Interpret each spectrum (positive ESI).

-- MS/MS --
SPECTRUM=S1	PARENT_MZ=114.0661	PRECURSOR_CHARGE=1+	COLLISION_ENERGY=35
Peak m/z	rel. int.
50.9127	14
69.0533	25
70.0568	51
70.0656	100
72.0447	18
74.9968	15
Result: Composition C4H8N3O+; not identified further. A better scan would help confirm this. Retention 4.1 min.

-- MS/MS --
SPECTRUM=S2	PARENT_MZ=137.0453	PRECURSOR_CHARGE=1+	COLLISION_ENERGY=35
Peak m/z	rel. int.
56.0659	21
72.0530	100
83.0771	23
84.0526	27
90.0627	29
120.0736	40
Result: Composition C5H5N4O+; not identified further. A better scan would help confirm this. Much of the strong signal is not assigned to this ion. Retention 4.3 min.

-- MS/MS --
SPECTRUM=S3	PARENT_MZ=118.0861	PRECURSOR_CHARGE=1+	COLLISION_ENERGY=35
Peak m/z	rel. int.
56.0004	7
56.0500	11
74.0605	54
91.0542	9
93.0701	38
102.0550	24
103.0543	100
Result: Composition C5H12NO2+; not identified further. Much of the strong signal is not assigned to this ion. Retention 4.4 min.

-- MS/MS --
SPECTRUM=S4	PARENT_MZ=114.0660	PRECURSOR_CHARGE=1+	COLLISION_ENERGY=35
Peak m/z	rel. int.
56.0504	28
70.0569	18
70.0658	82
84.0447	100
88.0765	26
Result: Tentative composition C4H8N3O+. A better scan would help confirm this. Retention 4.5 min.

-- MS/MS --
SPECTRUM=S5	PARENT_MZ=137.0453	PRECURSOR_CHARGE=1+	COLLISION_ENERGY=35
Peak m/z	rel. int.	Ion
71.0496	1
94.0400	1	C4H4N3+
110.0351	1	C4H4N3O+
119.0350	1	C5H3N4+
137.0454	100	precursor
Result: Ion C5H5N4O+, likely [M+H]+ of C5H4N4O; structure open. Retention 4.7 min.
Candidates for C5H4N4O [M+H]+, with the chance of each: 38% Hypoxanthine, Oc1ncnc2nc[nH]c12; 11% Allopurinol, Oc1ncnc2n[nH]cc12; 6% 3-hydroxyimidazo[4,5-b]pyrazine, On1cnc2nccnc21; 45% none of these

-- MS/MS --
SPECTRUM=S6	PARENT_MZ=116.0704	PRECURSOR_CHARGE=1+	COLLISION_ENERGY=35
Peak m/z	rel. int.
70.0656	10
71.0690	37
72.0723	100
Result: Tentative composition C5H10NO2+. A better scan would help confirm this. Much of the strong signal is not assigned to this ion. Retention 6.1 min.

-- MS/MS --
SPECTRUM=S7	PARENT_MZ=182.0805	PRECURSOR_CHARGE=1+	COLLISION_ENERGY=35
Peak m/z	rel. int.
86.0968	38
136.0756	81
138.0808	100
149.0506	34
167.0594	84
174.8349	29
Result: Composition C9H12NO3+; not identified further. Much of the strong signal is not assigned to this ion. Retention 6.2 min.

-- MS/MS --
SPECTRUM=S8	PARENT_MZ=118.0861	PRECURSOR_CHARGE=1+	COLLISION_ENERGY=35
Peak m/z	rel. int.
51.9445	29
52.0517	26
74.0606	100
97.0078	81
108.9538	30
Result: Composition C5H12NO2+; not identified further. Much of the strong signal is not assigned to this ion. Retention 20.2 min.

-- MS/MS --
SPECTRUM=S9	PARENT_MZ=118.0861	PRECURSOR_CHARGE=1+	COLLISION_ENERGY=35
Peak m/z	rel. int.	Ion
74.0605	100	C3H8NO+
76.8831	24
96.0240	40
97.0079	66
102.0550	45	C4H8NO2+
Result: Tentative composition C5H12NO2+. Retention 20.6 min.

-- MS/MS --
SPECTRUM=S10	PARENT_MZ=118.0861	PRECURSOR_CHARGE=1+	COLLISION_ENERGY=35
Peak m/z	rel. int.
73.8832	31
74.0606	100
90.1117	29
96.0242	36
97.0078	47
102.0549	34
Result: Tentative composition C5H12NO2+. Retention 21.0 min.

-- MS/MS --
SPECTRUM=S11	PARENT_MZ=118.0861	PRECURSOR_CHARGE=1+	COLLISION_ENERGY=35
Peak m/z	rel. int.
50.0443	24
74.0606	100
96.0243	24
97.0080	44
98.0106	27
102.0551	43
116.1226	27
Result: Tentative composition C5H12NO2+. Much of the strong signal is not assigned to this ion. Retention 21.4 min.

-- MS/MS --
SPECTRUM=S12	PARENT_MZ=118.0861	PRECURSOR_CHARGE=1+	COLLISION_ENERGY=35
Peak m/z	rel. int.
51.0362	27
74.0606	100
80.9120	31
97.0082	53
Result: Composition C5H12NO2+; not identified further. A better scan would help confirm this. Much of the strong signal is not assigned to this ion. Retention 22.6 min.

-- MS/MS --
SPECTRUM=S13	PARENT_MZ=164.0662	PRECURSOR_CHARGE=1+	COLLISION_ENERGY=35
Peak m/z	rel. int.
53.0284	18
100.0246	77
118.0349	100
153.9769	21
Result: Probably not a sample metabolite as such: magnesium adduct ion, MgC6H10N3O+. A better scan would help confirm this. Retention 22.7 min.

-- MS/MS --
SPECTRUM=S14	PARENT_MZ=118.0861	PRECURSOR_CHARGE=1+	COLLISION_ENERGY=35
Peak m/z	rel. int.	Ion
50.9505	13
56.0501	14	C3H6N+
74.0604	100	C3H8NO+
97.0074	20
Result: Tentative composition C5H12NO2+. Retention 23.0 min.

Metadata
Organism or sample type: Mus musculus
MS platform: Thermo Q Exactive Orbitrap
Study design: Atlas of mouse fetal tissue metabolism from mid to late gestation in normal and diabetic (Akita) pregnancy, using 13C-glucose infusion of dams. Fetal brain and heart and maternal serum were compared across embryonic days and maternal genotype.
Genotype: wild type dam
Treatment: 13C-glucose infusion of dam for 3 hours
Health: normal pregnancy (euglycemic)
Time: embryonic day 15
Material: fetal brain
Dataset: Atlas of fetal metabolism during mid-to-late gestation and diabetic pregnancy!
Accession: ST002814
